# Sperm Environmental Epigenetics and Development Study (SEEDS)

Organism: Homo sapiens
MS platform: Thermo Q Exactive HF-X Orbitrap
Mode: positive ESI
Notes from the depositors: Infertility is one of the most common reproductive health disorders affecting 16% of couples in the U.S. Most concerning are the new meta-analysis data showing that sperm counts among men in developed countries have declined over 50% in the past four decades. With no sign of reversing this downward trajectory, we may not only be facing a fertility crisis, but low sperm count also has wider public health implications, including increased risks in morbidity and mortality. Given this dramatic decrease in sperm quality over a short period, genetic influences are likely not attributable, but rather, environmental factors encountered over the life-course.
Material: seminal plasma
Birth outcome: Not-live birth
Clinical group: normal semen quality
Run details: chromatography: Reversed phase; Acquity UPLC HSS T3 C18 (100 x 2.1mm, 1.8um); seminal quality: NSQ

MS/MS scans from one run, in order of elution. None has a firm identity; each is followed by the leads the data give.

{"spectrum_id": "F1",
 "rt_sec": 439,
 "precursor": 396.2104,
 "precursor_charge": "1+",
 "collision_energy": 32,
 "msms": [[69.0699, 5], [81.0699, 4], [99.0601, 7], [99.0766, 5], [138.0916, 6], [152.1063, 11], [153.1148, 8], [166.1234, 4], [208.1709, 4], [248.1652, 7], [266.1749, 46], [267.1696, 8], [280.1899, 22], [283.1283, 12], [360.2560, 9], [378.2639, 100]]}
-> Ion formula C17H31N3NaO6+; adduct and structure open. A better scan would help confirm this. The spectrum may be mixed.

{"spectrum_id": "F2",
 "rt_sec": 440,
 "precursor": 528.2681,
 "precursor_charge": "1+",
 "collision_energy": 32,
 "msms": [[355.1880, 5, "C20H28NaO4+"], [373.1984, 100], [483.2462, 5, "C25H36N2NaO6+ (loss of CH3NO)"], [528.2679, 86, "C26H39N3NaO7+ (precursor)"]]}
-> Tentative composition C26H39N3NaO7+. Estimated probability 0.66.
Candidates for C26H39N3O7 [M+Na]+, with the chance of each: CCCCCC(O)C=CC1C(CC=CCCCC(=O)O)C(=O)CC1(O)n1cnc(CC(N)C(=O)O)c1 0.28; not listed 0.72

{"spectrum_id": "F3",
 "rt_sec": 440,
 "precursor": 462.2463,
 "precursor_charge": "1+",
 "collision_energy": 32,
 "msms": [[110.0715, 4], [165.0877, 3], [370.2344, 16, "C21H33NNaO3+ (loss of C2H4O4)"], [375.2101, 5], [382.2350, 19, "C22H33NNaO3+ (loss of CH4O4)"], [388.2465, 30, "C21H35NNaO4+ (loss of C2H2O3)"], [400.2456, 82, "C22H35NNaO4+ (loss of CH2O3)"], [418.2631, 9], [432.2354, 100, "C22H35NNaO6+ (loss of CH2O)"], [444.2650, 3], [462.2456, 48, "C23H37NNaO7+ (precursor)"]]}
-> Tentative composition C23H37NNaO7+. Another ion of the same compound would help confirm this. Estimated probability 0.88.

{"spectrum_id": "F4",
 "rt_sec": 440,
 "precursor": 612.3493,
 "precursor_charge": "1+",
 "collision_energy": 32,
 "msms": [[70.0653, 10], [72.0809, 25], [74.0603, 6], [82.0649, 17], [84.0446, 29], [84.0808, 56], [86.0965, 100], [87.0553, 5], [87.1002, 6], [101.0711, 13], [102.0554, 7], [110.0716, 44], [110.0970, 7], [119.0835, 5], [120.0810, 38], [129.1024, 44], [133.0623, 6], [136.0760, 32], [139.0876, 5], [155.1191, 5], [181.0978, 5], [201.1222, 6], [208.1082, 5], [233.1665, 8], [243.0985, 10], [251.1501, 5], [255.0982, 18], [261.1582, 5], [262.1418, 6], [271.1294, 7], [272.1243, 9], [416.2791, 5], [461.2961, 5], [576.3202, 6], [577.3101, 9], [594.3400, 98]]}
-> Precursor loses H2O to 594.3400. Tentative formulas, best first: C30H50N3O10+, score 0.53. Top candidate: [M+H]+ of C30H49N3O10. Assuming C30H50N3O10+: fragment formulas: 594.3400 C30H48N3O9+, 416.2791 C25H38NO4+, 272.1243 C11H18N3O5+, 271.1294 C12H19N2O5+, 255.0982 C11H15N2O5+, 243.0985 C10H15N2O5+, 208.1082 C10H14N3O2+, 181.0978 C9H13N2O2+, 139.0876 C7H11N2O+, 136.0760 C8H10NO+, 129.1024 C6H13N2O+, 120.0810 C8H10N+, 110.0970 C7H12N+, 110.0716 C5H8N3+, 102.0554 C4H8NO2+, 101.0711 C4H9N2O+, 87.0553 C3H7N2O+, 86.0965 C5H12N+, 84.0808 C5H10N+, 84.0446 C4H6NO+, 82.0649 C5H8N+, 74.0603 C3H8NO+, 72.0809 C4H10N+, 70.0653 C4H8N+. The spectrum may be mixed.

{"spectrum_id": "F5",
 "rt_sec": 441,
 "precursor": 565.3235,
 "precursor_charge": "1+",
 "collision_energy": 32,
 "msms": [[67.0543, 3], [69.0701, 4], [81.0697, 5, "C6H9+"], [84.0444, 4, "C4H6NO+"], [85.0647, 3], [86.0964, 5, "C5H12N+"], [91.0542, 4, "C7H7+"], [93.0704, 5, "C7H9+"], [95.0856, 5, "C7H11+"], [105.0703, 7, "C8H9+"], [107.0848, 4, "C8H11+"], [110.0714, 36, "C5H8N3+"], [119.0855, 5, "C9H11+"], [122.0712, 6, "C6H8N3+"], [129.1026, 4], [131.0860, 3], [133.1014, 4, "C10H13+"], [136.0868, 4, "C7H10N3+"], [147.1171, 5, "C11H15+"], [156.0771, 22, "C6H10N3O2+"], [159.1167, 4, "C12H15+"], [167.0927, 6, "C7H11N4O+"], [178.0623, 3], [182.0936, 4], [195.0874, 11, "C8H11N4O2+"], [213.0982, 14, "C8H13N4O3+"], [426.2755, 4, "C25H36N3O3+"], [427.2604, 3], [444.2850, 25, "C25H38N3O4+"], [472.2819, 3], [490.2912, 40, "C26H40N3O6+ (loss of C2H5NO2)"], [501.3107, 9], [508.3003, 4, "C26H42N3O7+ (loss of C2H3NO)"], [529.3032, 18, "C28H41N4O6+ (loss of 2 H2O)"], [547.3129, 92, "C28H43N4O7+ (loss of H2O)"], [565.3233, 100, "C28H45N4O8+ (precursor)"]]}
-> Tentative composition C28H45N4O8+. Estimated probability 0.63.

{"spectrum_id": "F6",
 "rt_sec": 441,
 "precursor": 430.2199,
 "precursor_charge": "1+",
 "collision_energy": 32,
 "msms": [[110.0709, 3], [165.0884, 3, "C8H14NaO2+"], [244.1301, 3, "C13H19NNaO2+"], [256.1309, 5, "C14H19NNaO2+"], [259.1544, 2], [302.7959, 2], [368.2199, 21, "C21H31NNaO3+ (loss of CH2O3)"], [386.2298, 57, "C21H33NNaO4+ (loss of CO2)"], [412.2077, 4], [430.2196, 100, "C22H33NNaO6+ (precursor)"]]}
-> Ion C22H33NNaO6+, likely [M+Na]+ of C22H33NO6; structure open. Estimated probability 0.76.

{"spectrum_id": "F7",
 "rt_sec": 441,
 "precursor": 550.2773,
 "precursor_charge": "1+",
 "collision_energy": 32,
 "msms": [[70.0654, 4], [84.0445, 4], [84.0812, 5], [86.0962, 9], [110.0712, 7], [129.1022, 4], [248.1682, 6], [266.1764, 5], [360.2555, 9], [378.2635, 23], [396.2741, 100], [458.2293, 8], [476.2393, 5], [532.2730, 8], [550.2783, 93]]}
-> Small ions: 110.0712 C5H8N3+, 86.0962 C5H12N+.

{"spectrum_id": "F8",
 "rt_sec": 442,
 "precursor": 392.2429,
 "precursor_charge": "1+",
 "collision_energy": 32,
 "msms": [[62.0602, 3], [70.0651, 8, "C4H8N+"], [116.0706, 59, "C5H10NO2+"], [120.0808, 100, "C8H10N+"], [263.1390, 31], [277.1178, 22], [278.1762, 5, "C16H24NO3+"], [374.2328, 14, "C22H32NO4+ (loss of H2O)"], [392.2436, 32, "C22H34NO5+ (precursor)"]]}
-> Tentative composition C22H34NO5+. Estimated probability 0.51. The spectrum may be mixed.

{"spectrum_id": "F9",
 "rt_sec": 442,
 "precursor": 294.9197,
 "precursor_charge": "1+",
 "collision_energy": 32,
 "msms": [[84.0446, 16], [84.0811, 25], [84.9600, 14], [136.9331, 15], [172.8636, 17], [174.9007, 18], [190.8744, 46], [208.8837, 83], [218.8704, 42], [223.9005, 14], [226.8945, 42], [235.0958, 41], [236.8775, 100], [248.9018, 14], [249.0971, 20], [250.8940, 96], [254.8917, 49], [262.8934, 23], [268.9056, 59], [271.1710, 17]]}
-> Likely inorganic or metal-containing ion. Estimated probability 0.80.

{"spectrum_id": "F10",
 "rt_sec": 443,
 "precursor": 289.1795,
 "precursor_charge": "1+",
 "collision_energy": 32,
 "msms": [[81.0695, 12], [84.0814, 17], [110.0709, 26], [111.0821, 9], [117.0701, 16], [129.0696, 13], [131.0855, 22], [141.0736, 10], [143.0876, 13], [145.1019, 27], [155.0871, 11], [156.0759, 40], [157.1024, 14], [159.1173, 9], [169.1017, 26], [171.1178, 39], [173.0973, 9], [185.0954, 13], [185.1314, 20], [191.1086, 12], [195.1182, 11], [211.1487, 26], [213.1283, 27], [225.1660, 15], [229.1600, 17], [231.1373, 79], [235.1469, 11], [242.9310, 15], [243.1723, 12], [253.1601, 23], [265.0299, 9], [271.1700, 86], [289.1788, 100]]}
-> Precursor loses H2O to 271.1700, 3 H2O to 235.1469. Small ions: 169.1017 C13H13+, 159.1173 C12H15+, 145.1019 C11H13+, 131.0855 C10H11+, 129.0696 C10H9+, 117.0701 C9H9+, 110.0709 C5H8N3+, 84.0814 C5H10N+, 81.0695 C6H9+. Possible markers: 110.0709 (histidine immonium), 84.0814 (lysine or pipecolate immonium).

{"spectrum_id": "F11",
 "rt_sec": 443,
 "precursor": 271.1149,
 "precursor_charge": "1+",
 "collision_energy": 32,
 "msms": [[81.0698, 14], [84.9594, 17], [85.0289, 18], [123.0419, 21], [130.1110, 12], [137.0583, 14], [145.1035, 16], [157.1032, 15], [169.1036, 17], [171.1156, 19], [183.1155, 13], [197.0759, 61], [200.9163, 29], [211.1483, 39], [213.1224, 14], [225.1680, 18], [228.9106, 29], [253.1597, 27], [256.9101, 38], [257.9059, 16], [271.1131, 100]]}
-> Small ions: 85.0289 C4H5O2+, 81.0698 C6H9+.

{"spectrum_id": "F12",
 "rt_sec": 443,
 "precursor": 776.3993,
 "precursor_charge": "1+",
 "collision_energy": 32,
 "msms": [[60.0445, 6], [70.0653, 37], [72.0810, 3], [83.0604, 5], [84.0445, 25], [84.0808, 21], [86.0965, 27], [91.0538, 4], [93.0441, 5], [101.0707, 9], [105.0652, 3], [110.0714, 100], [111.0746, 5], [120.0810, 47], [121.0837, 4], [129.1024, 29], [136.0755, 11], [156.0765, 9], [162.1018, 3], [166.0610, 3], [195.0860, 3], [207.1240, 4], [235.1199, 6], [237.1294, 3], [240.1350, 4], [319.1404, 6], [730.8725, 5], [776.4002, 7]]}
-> Small ions: 156.0765 C6H10N3O2+, 136.0755 C8H10NO+, 129.1024 C6H13N2O+, 120.0810 C8H10N+, 110.0714 C5H8N3+, 101.0707 C4H9N2O+, 86.0965 C5H12N+, 84.0808 C5H10N+, 84.0445 C4H6NO+, 70.0653 C4H8N+, 60.0445 C2H6NO+. Possible markers: 120.0810 (phenylalanine immonium), 110.0714 (histidine immonium), 86.0965 (leucine or isoleucine immonium). The spectrum may be mixed.

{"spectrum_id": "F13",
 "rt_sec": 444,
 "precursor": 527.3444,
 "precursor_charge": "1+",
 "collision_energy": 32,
 "msms": [[60.0558, 2], [70.0652, 10, "C4H8N+"], [72.0806, 2, "C4H10N+"], [81.0694, 1, "C6H9+"], [84.0445, 7, "C4H6NO+"], [84.0809, 3, "C5H10N+"], [86.0968, 7, "C5H12N+"], [88.0389, 2, "C3H6NO2+"], [93.0706, 1, "C7H9+"], [101.0712, 2, "C4H9N2O+"], [107.0850, 1, "C8H11+"], [110.0714, 12, "C5H8N3+"], [112.0868, 5, "C5H10N3+"], [113.0715, 2, "C5H9N2O+"], [114.1034, 1, "C5H12N3+"], [115.0868, 5, "C5H11N2O+"], [116.0708, 7, "C5H10NO2+"], [120.0808, 4, "C8H10N+"], [129.1025, 4, "C6H13N2O+"], [130.0993, 1], [131.8472, 1], [136.0759, 4, "C8H10NO+"], [147.1159, 1], [156.0763, 1, "C6H10N3O2+"], [158.0926, 17, "C6H12N3O2+"], [171.1138, 1, "C8H15N2O2+"], [175.1189, 9, "C6H15N4O2+"], [201.1236, 6, "C9H17N2O3+"], [299.2013, 2], [353.1933, 1], [373.2034, 2], [474.2986, 2], [491.3139, 1], [509.3341, 18, "C26H45N4O6+ (loss of H2O)"], [527.3446, 100, "C26H47N4O7+ (precursor)"]]}
-> Tentative composition C26H47N4O7+. Estimated probability 0.56.

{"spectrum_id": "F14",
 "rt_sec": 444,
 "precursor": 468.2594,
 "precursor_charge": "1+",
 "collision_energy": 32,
 "msms": [[52.0256, 3], [52.0316, 1], [55.9350, 1], [69.0701, 1, "C5H9+"], [84.0809, 1, "C5H10N+"], [103.9036, 1], [105.0702, 1, "C8H9+"], [106.0654, 1, "C7H8N+"], [110.0723, 3], [120.0809, 1, "C8H10N+"], [124.0407, 1], [125.0973, 1], [146.0607, 1, "C9H8NO+"], [159.1168, 1, "C12H15+"], [190.8726, 2], [205.1214, 1], [208.8843, 2], [236.1674, 1], [256.1285, 1], [274.1448, 3, "C16H20NO3+"], [280.9413, 3], [292.1550, 1, "C16H22NO4+"], [294.9206, 1], [299.2060, 1], [308.9361, 2], [338.1591, 2, "C17H24NO6+"], [360.2475, 2], [386.2346, 4], [404.2432, 3, "C23H34NO5+ (loss of CH2O2 + H2O)"], [422.2476, 2], [432.2416, 2], [450.2501, 11, "C24H36NO7+ (loss of H2O)"], [468.2607, 100, "C24H38NO8+ (precursor)"]]}
-> Tentative composition C24H38NO8+. A better scan would help confirm this. Estimated probability 0.76.

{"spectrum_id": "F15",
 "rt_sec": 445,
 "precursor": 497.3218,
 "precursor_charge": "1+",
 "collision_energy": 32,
 "msms": [[70.0654, 4], [72.0810, 15, "C4H10N+"], [81.0701, 5, "C6H9+"], [84.0447, 5, "C4H6NO+"], [84.0809, 38, "C5H10N+"], [86.0964, 8, "C5H12N+"], [93.0702, 3], [96.0813, 3], [105.0699, 4], [110.0714, 7], [112.1121, 6, "C7H14N+"], [119.0856, 4, "C9H11+"], [128.0705, 5, "C6H10NO2+"], [129.1031, 7, "C6H13N2O+"], [130.0871, 3], [133.1018, 3], [140.0708, 20, "C7H10NO2+"], [145.1015, 3], [147.1144, 4], [155.1186, 6, "C8H15N2O+"], [156.1030, 4], [159.1180, 4], [181.0980, 8, "C9H13N2O2+"], [417.3119, 4], [435.3253, 7], [461.3019, 9, "C26H41N2O5+ (loss of 2 H2O)"], [462.2876, 13], [479.3119, 100, "C26H43N2O6+ (loss of H2O)"], [497.3169, 7, "C26H45N2O7+ (precursor)"]]}
-> Tentative composition C26H45N2O7+. Estimated probability 0.83. The spectrum may be mixed.

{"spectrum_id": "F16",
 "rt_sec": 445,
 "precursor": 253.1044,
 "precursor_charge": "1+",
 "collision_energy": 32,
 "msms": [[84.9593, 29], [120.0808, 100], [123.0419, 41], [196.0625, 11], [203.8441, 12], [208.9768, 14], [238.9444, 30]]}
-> Likely inorganic or metal-containing ion. A better scan would help confirm this. Estimated probability 0.78.
